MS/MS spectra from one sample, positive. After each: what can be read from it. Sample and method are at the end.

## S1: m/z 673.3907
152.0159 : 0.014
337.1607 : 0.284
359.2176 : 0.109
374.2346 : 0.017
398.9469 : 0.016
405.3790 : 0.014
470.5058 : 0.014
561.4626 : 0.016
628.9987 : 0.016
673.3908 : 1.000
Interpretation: Likely formula C36H58O10 ([M+Na]+, ion C36H58NaO10+). Class: Steroids and steroid derivatives. Retention time: 3.0 min.
Peak assignments: 673.3908 precursor | 359.2176 C20H32NaO4+ | 337.1607 C16H26NaO6+

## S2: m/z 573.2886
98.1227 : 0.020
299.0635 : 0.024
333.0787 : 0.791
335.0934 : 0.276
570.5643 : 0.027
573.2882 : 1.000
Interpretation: Likely formula C26H46O12 ([M+Na]+, ion C26H46NaO12+). A better scan would help confirm this. Retention time: 2.7 min.
Peak assignments: 573.2882 precursor | 335.0934 C11H20NaO10+ | 333.0787 C11H18NaO10+

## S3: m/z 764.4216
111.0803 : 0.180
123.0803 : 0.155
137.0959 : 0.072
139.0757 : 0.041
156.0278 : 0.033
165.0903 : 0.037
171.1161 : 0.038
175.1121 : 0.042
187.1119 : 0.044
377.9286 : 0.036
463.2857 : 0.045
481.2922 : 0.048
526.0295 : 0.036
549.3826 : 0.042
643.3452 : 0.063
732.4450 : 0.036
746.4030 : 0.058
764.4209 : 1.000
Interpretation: By mass alone: 171.1161 C13H15+, 139.0757 C8H11O2+, 137.0959 C9H13O+, 123.0803 C8H11O+, 111.0803 C7H11O+. Retention time: 2.8 min.

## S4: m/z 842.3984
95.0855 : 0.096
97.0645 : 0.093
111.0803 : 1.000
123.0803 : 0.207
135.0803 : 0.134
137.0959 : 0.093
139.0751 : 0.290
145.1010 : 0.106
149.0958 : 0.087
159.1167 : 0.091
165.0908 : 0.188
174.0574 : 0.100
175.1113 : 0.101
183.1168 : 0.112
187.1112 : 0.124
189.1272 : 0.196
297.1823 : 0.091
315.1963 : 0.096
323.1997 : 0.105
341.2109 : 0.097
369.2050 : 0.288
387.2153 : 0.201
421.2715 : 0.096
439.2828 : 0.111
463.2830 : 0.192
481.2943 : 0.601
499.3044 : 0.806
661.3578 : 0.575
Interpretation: Best ion formula, uncertain: C41H64NO15S+. Retention time: 3.1 min.
Peak assignments: 499.3044 C30H43O6+ | 481.2943 C30H41O5+ | 463.2830 C30H39O4+ | 439.2828 C28H39O4+ | 421.2715 C28H37O3+ | 387.2153 C23H31O5+ | 369.2050 C23H29O4+ | 341.2109 C22H29O3+ | 323.1997 C22H27O2+ | 315.1963 C20H27O3+ | 189.1272 C13H17O+ | 187.1112 C13H15O+ | 183.1168 C14H15+ | 175.1113 C12H15O+ | 174.0574 C7H12NO2S+ | 165.0908 C10H13O2+ | 159.1167 C12H15+ | 149.0958 C10H13O+ | 145.1010 C11H13+ | 139.0751 C8H11O2+ | 137.0959 C9H13O+ | 135.0803 C9H11O+ | 123.0803 C8H11O+ | 111.0803 C7H11O+ | 97.0645 C6H9O+ | 95.0855 C7H11+

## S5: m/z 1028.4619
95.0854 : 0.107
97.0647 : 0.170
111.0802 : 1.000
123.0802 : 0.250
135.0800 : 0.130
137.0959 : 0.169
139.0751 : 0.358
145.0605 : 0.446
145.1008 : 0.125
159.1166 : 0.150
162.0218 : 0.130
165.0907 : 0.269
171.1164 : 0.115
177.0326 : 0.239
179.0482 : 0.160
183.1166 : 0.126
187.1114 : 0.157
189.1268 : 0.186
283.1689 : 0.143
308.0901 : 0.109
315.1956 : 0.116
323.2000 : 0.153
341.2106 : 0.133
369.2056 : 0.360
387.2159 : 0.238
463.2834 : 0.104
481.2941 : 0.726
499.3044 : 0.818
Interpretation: Likely formula C48H73N3O19S ([M+H]+, ion C48H74N3O19S+). Class: Steroids and steroid derivatives. Retention time: 3.0 min.
Peak assignments: 315.1956 C20H27O3+ | 189.1268 C13H17O+ | 187.1114 C13H15O+ | 183.1166 C14H15+ | 171.1164 C13H15+ | 165.0907 C10H13O2+ | 162.0218 C5H8NO3S+ | 159.1166 C12H15+ | 145.1008 C11H13+ | 145.0605 C5H9N2O3+ | 139.0751 C8H11O2+ | 137.0959 C9H13O+ | 135.0800 C9H11O+ | 123.0802 C8H11O+ | 111.0802 C7H11O+ | 97.0647 C6H9O+ | 95.0854 C7H11+

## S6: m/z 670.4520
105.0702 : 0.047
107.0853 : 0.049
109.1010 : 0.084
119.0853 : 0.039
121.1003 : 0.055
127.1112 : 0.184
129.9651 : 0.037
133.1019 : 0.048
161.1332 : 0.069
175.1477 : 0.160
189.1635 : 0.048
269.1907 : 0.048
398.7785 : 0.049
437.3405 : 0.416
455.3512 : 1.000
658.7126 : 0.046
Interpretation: Likely formula C36H60O10 ([M+NH4]+, ion C36H64NO10+). Some main peaks are unassigned, so the spectrum may be mixed. Retention time: 3.1 min.

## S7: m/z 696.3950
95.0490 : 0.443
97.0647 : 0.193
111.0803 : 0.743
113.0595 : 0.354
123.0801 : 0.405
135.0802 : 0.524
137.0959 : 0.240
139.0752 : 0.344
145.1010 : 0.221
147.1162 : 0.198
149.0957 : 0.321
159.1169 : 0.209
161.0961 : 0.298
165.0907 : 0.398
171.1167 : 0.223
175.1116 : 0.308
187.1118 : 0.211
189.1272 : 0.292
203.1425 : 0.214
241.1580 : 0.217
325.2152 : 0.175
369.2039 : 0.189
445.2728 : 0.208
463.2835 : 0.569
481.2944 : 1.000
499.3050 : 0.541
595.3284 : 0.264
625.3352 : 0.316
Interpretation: Likely formula C36H54O12 ([M+NH4]+, ion C36H58NO12+). Class: Steroids and steroid derivatives. Retention time: 2.9 min.
Peak assignments: 625.3352 C36H49O9+ | 499.3050 C30H43O6+ | 369.2039 C23H29O4+ | 325.2152 C22H29O2+ | 241.1580 C17H21O+ | 203.1425 C14H19O+ | 189.1272 C13H17O+ | 187.1118 C13H15O+ | 175.1116 C12H15O+ | 171.1167 C13H15+ | 165.0907 C10H13O2+ | 161.0961 C11H13O+ | 159.1169 C12H15+ | 149.0957 C10H13O+ | 147.1162 C11H15+ | 145.1010 C11H13+ | 139.0752 C8H11O2+ | 137.0959 C9H13O+ | 135.0802 C9H11O+ | 123.0801 C8H11O+ | 113.0595 C6H9O2+ | 111.0803 C7H11O+ | 97.0647 C6H9O+ | 95.0490 C6H7O+
Chance of each structure for C36H54O12 [M+NH4]+: 12% arvenin III, CC(C)(O)C=CC(=O)C(C)(O)C1C(O)CC2(C)C3CC=C4C(CC(OC5OC(CO)C(O)C(O)C5O)C(=O)C4(C)C)C3(C)C(=O)CC12C | 88% not listed

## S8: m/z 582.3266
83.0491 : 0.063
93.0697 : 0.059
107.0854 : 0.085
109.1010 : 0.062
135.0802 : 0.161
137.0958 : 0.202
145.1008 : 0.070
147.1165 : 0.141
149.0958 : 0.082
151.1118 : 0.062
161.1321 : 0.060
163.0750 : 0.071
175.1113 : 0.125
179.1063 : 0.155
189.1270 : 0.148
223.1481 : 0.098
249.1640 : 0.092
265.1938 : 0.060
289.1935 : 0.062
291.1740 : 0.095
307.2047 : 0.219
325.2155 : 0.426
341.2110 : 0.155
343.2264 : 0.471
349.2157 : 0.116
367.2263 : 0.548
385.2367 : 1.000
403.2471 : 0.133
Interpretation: [M+NH4]+ of C30H44O10; a weak lead is CC(=O)C1C(O)CC2(C)C3CC=C4C(CC(OC5OC(CO)C(O)C(O)C5O)C(=O)C4(C)C)C3(C)C(=O)CC12C or something close to it. Class: Steroids and steroid derivatives. Retention time: 3.0 min.
Peak assignments: 403.2471 C24H35O5+ | 385.2367 C24H33O4+ | 343.2264 C22H31O3+ | 341.2110 C22H29O3+ | 325.2155 C22H29O2+ | 307.2047 C22H27O+ | 291.1740 C21H23O+ | 289.1935 C22H25+ | 265.1938 C20H25+ | 249.1640 C19H21+ | 223.1481 C17H19+ | 189.1270 C13H17O+ | 179.1063 C11H15O2+ | 175.1113 C12H15O+ | 163.0750 C10H11O2+ | 161.1321 C12H17+ | 151.1118 C10H15O+ | 149.0958 C10H13O+ | 147.1165 C11H15+ | 145.1008 C11H13+ | 137.0958 C9H13O+ | 135.0802 C9H11O+ | 109.1010 C8H13+ | 107.0854 C8H11+ | 93.0697 C7H9+ | 83.0491 C5H7O+
Chance of each structure for C30H44O10 [M+NH4]+: 39% CC(=O)C1C(O)CC2(C)C3CC=C4C(CC(OC5OC(CO)C(O)C(O)C5O)C(=O)C4(C)C)C3(C)C(=O)CC12C | 61% not listed

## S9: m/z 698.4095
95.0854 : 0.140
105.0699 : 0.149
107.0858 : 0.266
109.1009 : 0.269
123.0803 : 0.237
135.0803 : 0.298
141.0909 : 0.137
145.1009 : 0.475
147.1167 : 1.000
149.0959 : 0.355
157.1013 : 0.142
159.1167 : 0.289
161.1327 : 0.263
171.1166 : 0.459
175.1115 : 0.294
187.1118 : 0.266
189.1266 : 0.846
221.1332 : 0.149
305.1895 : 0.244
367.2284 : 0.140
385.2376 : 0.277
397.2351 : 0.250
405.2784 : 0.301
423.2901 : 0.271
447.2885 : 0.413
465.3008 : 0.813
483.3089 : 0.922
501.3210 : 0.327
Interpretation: [M+NH4]+ of C36H56O12; a weak lead is CC(C)(O)CCC(=O)C(C)(O)C1C(O)CC2(C)C3CC=C4C(CC(OC5OC(CO)C(O)C(O)C5O)C(=O)C4(C)C)C3(C)C(=O)CC12C or something close to it. Retention time: 3.0 min.
Peak assignments: 501.3210 C30H45O6+ | 385.2376 C24H33O4+ | 367.2284 C27H29N+• | 305.1895 C22H25O+ | 189.1266 C13H17O+ | 187.1118 C13H15O+ | 175.1115 C12H15O+ | 171.1166 C13H15+ | 161.1327 C12H17+ | 159.1167 C12H15+ | 157.1013 C12H13+ | 149.0959 C10H13O+ | 147.1167 C11H15+ | 145.1009 C11H13+ | 141.0909 C8H13O2+ | 135.0803 C9H11O+ | 123.0803 C8H11O+ | 109.1009 C8H13+ | 107.0858 C8H11+ | 105.0699 C8H9+ | 95.0854 C7H11+
Chance of each structure for C36H56O12 [M+NH4]+: 12% CC(C)(O)CCC(=O)C(C)(O)C1C(O)CC2(C)C3CC=C4C(CC(OC5OC(CO)C(O)C(O)C5O)C(=O)C4(C)C)C3(C)C(=O)CC12C | 3% CC1(C)C(=O)C(OC2OC(CO)C(O)C(O)C2O)CC2C1=CCC1C2(C)C(=O)CC2(C)C(C3(C)OC(C(C)(C)O)CC3O)C(O)CC12C | 85% not listed

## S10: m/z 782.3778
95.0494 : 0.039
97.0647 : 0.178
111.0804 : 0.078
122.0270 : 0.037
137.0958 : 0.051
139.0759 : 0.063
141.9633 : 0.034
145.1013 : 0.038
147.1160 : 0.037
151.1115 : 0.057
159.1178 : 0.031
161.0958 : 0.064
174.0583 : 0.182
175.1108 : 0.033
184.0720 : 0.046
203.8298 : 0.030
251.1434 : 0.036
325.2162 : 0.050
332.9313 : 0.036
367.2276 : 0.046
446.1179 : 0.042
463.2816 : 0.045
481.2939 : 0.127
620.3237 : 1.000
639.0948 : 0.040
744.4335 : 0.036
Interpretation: Likely formula C39H59NO13S ([M+H]+, ion C39H60NO13S+). Class: Steroids and steroid derivatives. A better scan would help confirm this. Retention time: 2.9 min.
Peak assignments: 620.3237 C33H50NO8S+ | 481.2939 C30H41O5+ | 463.2816 C30H39O4+ | 367.2276 C24H31O3+ | 325.2162 C22H29O2+ | 174.0583 C7H12NO2S+ | 161.0958 C11H13O+ | 151.1115 C10H15O+ | 139.0759 C8H11O2+ | 137.0958 C9H13O+ | 111.0804 C7H11O+ | 97.0647 C6H9O+

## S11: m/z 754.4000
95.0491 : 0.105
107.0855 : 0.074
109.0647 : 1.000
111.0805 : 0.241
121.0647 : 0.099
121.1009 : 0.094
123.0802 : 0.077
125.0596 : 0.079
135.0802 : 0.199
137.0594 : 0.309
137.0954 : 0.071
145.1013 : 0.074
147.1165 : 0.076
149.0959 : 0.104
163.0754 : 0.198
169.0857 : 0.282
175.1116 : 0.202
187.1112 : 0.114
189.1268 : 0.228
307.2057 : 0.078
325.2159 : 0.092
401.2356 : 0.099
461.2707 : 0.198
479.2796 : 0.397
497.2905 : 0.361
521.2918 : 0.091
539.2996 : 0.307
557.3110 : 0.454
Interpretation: Likely formula C38H56O14 ([M+NH4]+, ion C38H60NO14+). Retention time: 3.3 min.
Peak assignments: 557.3110 C32H45O8+ | 497.2905 C30H41O6+ | 325.2159 C22H29O2+ | 307.2057 C22H27O+ | 189.1268 C13H17O+ | 187.1112 C13H15O+ | 175.1116 C12H15O+ | 169.0857 C9H13O3+ | 163.0754 C10H11O2+ | 149.0959 C10H13O+ | 147.1165 C11H15+ | 145.1013 C11H13+ | 137.0954 C9H13O+ | 137.0594 C8H9O2+ | 135.0802 C9H11O+ | 125.0596 C7H9O2+ | 123.0802 C8H11O+ | 121.1009 C9H13+ | 121.0647 C8H9O+ | 111.0805 C7H11O+ | 109.0647 C7H9O+ | 107.0855 C8H11+ | 95.0491 C6H7O+

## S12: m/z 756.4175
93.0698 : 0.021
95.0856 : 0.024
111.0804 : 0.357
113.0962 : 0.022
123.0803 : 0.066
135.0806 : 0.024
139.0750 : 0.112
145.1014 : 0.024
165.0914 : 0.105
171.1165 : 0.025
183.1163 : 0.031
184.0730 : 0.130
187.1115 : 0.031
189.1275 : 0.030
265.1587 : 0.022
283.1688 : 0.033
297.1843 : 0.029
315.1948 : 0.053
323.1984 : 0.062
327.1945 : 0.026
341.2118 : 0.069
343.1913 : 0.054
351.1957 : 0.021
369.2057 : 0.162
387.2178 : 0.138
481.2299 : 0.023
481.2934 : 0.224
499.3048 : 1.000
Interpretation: Likely formula C38H58O14 ([M+NH4]+, ion C38H62NO14+). Class: Steroids and steroid derivatives. Retention time: 3.2 min.
Peak assignments: 499.3048 C30H43O6+ | 387.2178 C26H29NO2+• | 369.2057 C23H29O4+ | 343.1913 C21H27O4+ | 341.2118 C22H29O3+ | 315.1948 C20H27O3+ | 184.0730 C9H12O4+• | 165.0914 C10H13O2+ | 139.0750 C8H11O2+ | 123.0803 C8H11O+ | 111.0804 C7H11O+
Chance of each structure for C38H58O14 [M+NH4]+: 10% CC(=O)OC(C)(C)C=CC(=O)C(C)(O)C1C(O)CC2(C)C3C(O)C=C4C(CC(OC5OC(CO)C(O)C(O)C5O)C(O)C4(C)C)C3(C)C(=O)CC12C (in silico) | 90% not listed

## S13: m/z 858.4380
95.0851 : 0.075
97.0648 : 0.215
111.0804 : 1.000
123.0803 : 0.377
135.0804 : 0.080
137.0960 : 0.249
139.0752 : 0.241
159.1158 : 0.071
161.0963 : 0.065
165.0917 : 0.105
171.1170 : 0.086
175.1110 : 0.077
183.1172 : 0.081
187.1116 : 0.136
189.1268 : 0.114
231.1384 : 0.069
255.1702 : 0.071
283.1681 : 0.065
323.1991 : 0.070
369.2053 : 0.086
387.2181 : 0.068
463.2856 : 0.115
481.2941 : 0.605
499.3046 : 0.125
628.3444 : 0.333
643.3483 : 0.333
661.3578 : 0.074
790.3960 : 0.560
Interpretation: By mass alone: 171.1170 C13H15+, 137.0960 C9H13O+, 135.0804 C9H11O+, 123.0803 C8H11O+, 111.0804 C7H11O+, 97.0648 C6H9O+, 95.0851 C7H11+. Retention time: 3.2 min.

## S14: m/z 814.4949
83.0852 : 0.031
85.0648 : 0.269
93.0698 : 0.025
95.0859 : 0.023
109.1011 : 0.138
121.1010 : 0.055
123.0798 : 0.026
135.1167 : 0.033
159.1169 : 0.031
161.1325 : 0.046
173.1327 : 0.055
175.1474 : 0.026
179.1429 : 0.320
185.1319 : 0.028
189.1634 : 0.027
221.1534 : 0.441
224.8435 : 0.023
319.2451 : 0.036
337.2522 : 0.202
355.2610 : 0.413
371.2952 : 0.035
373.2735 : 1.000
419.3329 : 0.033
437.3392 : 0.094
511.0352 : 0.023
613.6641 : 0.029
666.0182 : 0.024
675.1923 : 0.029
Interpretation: Likely formula C42H68O14 ([M+NH4]+, ion C42H72NO14+). This ion alone may not settle the call. Retention time: 3.2 min.
Peak assignments: 437.3392 C30H45O2+ | 373.2735 C24H37O3+ | 337.2522 C24H33O+ | 221.1534 C14H21O2+ | 179.1429 C12H19O+ | 173.1327 C13H17+ | 161.1325 C12H17+ | 121.1010 C9H13+ | 109.1011 C8H13+ | 85.0648 C5H9O+

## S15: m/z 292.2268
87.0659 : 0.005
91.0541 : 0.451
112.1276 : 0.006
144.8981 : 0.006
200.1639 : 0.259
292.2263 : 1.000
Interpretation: Likely formula C18H30NO2 ([M]+, ion C18H30NO2+). Class: Benzene and substituted derivatives. Retention time: 3.0 min.
Peak assignments: 292.2263 precursor | 200.1639 C11H22NO2+ | 91.0541 C7H7+
Chance of each structure: 14% C[N+](C)(CCCCCCCCC(=O)O)Cc1ccccc1 as [M]+ (in silico) | 5% 11-(benzylamino)undecanoic acid, O=C(O)CCCCCCCCCCNCc1ccccc1 as [M+H]+ | 81% not listed

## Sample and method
Sample origin: Cucumis melo
Acquired on: Q Exactive
Treatment: Bacillus velezensis FZB42
Material: root, middle section
Time: 5 days
Genotype: FZB42 bmyA mutant
Title: bacterized roots
Keywords: Bacterized melon roots
Accession: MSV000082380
